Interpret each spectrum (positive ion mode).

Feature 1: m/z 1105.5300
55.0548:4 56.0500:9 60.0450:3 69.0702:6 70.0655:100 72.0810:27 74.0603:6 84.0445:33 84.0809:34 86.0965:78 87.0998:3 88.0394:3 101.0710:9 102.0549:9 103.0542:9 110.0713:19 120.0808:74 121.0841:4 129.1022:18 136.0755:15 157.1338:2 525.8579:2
By mass alone: 136.0755 C8H10NO+, 129.1022 C6H13N2O+, 120.0808 C8H10N+, 110.0713 C5H8N3+, 103.0542 C8H7+, 102.0549 C4H8NO2+, 101.0710 C4H9N2O+, 86.0965 C5H12N+, 84.0809 C5H10N+, 84.0445 C4H6NO+, 74.0603 C3H8NO+, 72.0810 C4H10N+, 70.0655 C4H8N+, 69.0702 C5H9+, 56.0500 C3H6N+. Retention 4.6 min.

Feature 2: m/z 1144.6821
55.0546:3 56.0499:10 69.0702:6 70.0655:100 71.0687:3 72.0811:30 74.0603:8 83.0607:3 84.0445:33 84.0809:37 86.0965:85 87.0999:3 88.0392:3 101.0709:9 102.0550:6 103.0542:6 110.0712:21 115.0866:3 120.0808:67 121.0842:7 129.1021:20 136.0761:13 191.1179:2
By mass alone: 136.0761 C8H10NO+, 129.1021 C6H13N2O+, 120.0808 C8H10N+, 110.0712 C5H8N3+, 103.0542 C8H7+, 102.0550 C4H8NO2+, 101.0709 C4H9N2O+, 86.0965 C5H12N+, 84.0809 C5H10N+, 84.0445 C4H6NO+, 74.0603 C3H8NO+, 72.0811 C4H10N+, 70.0655 C4H8N+, 69.0702 C5H9+, 56.0499 C3H6N+. Retention 4.6 min.

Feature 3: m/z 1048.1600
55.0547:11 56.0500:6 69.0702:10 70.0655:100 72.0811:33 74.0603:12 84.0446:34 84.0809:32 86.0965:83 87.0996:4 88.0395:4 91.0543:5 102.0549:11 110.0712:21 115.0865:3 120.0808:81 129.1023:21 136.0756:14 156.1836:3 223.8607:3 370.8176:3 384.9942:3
By mass alone: 136.0756 C8H10NO+, 129.1023 C6H13N2O+, 120.0808 C8H10N+, 110.0712 C5H8N3+, 102.0549 C4H8NO2+, 91.0543 C7H7+, 86.0965 C5H12N+, 84.0809 C5H10N+, 84.0446 C4H6NO+, 74.0603 C3H8NO+, 72.0811 C4H10N+, 70.0655 C4H8N+, 69.0702 C5H9+, 56.0500 C3H6N+, 55.0547 C4H7+. Retention 4.6 min.

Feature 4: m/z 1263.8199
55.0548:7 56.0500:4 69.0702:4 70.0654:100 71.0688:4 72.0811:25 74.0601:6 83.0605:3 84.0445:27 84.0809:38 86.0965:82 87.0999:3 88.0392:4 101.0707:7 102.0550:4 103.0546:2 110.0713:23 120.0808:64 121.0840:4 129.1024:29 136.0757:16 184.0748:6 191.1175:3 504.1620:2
By mass alone: 136.0757 C8H10NO+, 129.1024 C6H13N2O+, 120.0808 C8H10N+, 110.0713 C5H8N3+, 101.0707 C4H9N2O+, 86.0965 C5H12N+, 84.0809 C5H10N+, 84.0445 C4H6NO+, 74.0601 C3H8NO+, 72.0811 C4H10N+, 70.0654 C4H8N+, 55.0548 C4H7+. Retention 4.6 min.

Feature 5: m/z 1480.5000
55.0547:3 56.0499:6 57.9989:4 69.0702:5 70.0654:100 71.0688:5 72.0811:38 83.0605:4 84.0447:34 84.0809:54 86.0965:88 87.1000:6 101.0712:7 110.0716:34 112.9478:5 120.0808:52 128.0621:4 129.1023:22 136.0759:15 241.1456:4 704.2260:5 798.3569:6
By mass alone: 136.0759 C8H10NO+, 129.1023 C6H13N2O+, 120.0808 C8H10N+, 110.0716 C5H8N3+, 101.0712 C4H9N2O+, 86.0965 C5H12N+, 84.0809 C5H10N+, 84.0447 C4H6NO+, 72.0811 C4H10N+, 70.0654 C4H8N+, 69.0702 C5H9+, 56.0499 C3H6N+. Retention 4.8 min.

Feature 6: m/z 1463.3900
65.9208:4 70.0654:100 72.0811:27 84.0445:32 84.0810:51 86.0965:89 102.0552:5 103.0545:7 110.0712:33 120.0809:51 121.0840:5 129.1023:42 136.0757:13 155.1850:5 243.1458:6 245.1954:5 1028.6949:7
By mass alone: 136.0757 C8H10NO+, 129.1023 C6H13N2O+, 120.0809 C8H10N+, 110.0712 C5H8N3+, 103.0545 C8H7+, 102.0552 C4H8NO2+, 86.0965 C5H12N+, 84.0810 C5H10N+, 84.0445 C4H6NO+, 72.0811 C4H10N+, 70.0654 C4H8N+. Retention 4.8 min.

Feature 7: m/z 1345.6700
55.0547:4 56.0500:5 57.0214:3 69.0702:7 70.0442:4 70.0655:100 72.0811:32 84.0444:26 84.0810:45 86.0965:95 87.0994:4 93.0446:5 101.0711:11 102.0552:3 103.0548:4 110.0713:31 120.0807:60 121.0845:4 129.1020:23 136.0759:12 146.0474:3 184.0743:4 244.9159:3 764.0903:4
By mass alone: 136.0759 C8H10NO+, 129.1020 C6H13N2O+, 120.0807 C8H10N+, 110.0713 C5H8N3+, 101.0711 C4H9N2O+, 86.0965 C5H12N+, 84.0810 C5H10N+, 84.0444 C4H6NO+, 72.0811 C4H10N+, 70.0655 C4H8N+, 69.0702 C5H9+. Retention 4.9 min.

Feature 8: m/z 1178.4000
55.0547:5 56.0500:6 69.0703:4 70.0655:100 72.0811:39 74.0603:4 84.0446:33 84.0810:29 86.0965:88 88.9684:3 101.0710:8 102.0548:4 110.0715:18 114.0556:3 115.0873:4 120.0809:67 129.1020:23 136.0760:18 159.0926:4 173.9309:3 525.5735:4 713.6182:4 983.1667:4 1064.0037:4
By mass alone: 136.0760 C8H10NO+, 129.1020 C6H13N2O+, 120.0809 C8H10N+, 110.0715 C5H8N3+, 101.0710 C4H9N2O+, 86.0965 C5H12N+, 84.0810 C5H10N+, 84.0446 C4H6NO+, 72.0811 C4H10N+, 70.0655 C4H8N+, 56.0500 C3H6N+, 55.0547 C4H7+. Retention 4.9 min.

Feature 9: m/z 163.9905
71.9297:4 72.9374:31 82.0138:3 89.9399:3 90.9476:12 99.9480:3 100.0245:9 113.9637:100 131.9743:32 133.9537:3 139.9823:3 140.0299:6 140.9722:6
Likely inorganic or metal-containing ion. Confidence 0.80. Retention 5.0 min.

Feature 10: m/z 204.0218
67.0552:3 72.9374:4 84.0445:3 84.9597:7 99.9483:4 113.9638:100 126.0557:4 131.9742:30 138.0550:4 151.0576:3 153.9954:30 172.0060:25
Likely inorganic or metal-containing ion. Confidence 0.80. Retention 5.0 min.

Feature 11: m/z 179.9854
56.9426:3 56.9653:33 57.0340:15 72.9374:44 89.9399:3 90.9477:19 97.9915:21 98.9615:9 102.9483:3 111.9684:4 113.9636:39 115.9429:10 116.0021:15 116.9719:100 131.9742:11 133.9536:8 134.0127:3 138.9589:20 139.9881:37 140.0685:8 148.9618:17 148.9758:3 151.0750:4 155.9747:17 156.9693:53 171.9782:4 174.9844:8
Reads as iron adduct ion (FeC5H6N3O+). Confidence 0.97. Retention 5.0 min.

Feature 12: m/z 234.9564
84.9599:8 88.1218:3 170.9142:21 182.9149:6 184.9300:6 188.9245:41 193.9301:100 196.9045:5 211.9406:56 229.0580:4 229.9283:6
Likely inorganic or metal-containing ion. Confidence 0.80. Retention 5.2 min.

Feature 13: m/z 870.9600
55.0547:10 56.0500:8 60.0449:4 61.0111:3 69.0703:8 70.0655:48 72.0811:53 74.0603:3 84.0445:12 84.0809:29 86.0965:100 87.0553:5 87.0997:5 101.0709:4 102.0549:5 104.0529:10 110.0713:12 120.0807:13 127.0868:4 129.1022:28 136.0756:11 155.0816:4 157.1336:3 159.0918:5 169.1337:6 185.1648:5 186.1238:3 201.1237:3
By mass alone: 169.1337 C9H17N2O+, 136.0756 C8H10NO+, 129.1022 C6H13N2O+, 120.0807 C8H10N+, 110.0713 C5H8N3+, 87.0553 C3H7N2O+, 86.0965 C5H12N+, 84.0809 C5H10N+, 84.0445 C4H6NO+, 72.0811 C4H10N+, 70.0655 C4H8N+, 69.0703 C5H9+, 56.0500 C3H6N+, 55.0547 C4H7+. Retention 5.4 min.

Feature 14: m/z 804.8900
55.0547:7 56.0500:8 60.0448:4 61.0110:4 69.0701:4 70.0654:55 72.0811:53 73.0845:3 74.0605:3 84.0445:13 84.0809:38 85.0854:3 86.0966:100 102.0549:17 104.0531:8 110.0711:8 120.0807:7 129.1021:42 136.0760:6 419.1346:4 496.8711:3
By mass alone: 136.0760 C8H10NO+, 129.1021 C6H13N2O+, 120.0807 C8H10N+, 110.0711 C5H8N3+, 102.0549 C4H8NO2+, 86.0966 C5H12N+, 84.0809 C5H10N+, 84.0445 C4H6NO+, 72.0811 C4H10N+, 70.0654 C4H8N+, 56.0500 C3H6N+, 55.0547 C4H7+. Retention 5.4 min.

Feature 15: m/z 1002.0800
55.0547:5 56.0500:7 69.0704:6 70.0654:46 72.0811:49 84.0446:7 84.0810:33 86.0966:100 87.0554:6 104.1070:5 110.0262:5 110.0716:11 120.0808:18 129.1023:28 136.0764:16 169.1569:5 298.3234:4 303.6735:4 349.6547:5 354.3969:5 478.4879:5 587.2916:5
By mass alone: 136.0764 C8H10NO+, 129.1023 C6H13N2O+, 120.0808 C8H10N+, 110.0716 C5H8N3+, 87.0554 C3H7N2O+, 86.0966 C5H12N+, 84.0810 C5H10N+, 84.0446 C4H6NO+, 72.0811 C4H10N+, 70.0654 C4H8N+, 69.0704 C5H9+, 56.0500 C3H6N+, 55.0547 C4H7+. Retention 5.6 min.

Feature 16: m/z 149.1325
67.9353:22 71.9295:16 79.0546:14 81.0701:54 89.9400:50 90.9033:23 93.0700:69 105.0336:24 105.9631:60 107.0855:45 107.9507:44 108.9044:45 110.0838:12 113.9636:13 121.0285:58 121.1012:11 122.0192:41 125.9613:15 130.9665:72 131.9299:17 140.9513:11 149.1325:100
The ion is C11H17+. Retention 5.7 min.

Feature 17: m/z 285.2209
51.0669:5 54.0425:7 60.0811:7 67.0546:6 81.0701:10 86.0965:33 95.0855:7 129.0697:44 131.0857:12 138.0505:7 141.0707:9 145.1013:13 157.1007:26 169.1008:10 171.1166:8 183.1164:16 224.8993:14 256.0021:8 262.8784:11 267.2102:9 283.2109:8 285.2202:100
Precursor loses H2O to 267.2102. By mass alone: 171.1166 C13H15+, 169.1008 C13H13+, 157.1007 C12H13+, 145.1013 C11H13+, 131.0857 C10H11+, 129.0697 C10H9+, 95.0855 C7H11+, 81.0701 C6H9+, 67.0546 C5H7+, 60.0811 C3H10N+. Retention 5.8 min.

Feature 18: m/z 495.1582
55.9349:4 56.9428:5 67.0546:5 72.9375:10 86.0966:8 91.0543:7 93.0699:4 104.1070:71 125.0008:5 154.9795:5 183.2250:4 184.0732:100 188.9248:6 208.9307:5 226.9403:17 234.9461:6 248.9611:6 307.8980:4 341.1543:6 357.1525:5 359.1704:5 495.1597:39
By mass alone: 104.1070 C5H14NO+, 91.0543 C7H7+, 86.0966 C5H12N+. Retention 6.0 min.

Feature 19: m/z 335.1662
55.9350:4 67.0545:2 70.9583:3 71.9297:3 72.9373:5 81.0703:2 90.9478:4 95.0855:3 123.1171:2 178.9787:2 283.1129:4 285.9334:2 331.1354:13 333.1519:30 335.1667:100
Reads as iron adduct ion (FeC18H31O2+). Confidence 0.57. Retention 6.0 min.

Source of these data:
Species: Mus musculus
Mass spectrometer: Q Exactive
Preparation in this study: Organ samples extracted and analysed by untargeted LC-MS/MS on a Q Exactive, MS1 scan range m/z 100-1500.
Sex: female
Material: lung
Dataset: ABX 3D Mouse Plates 22-28
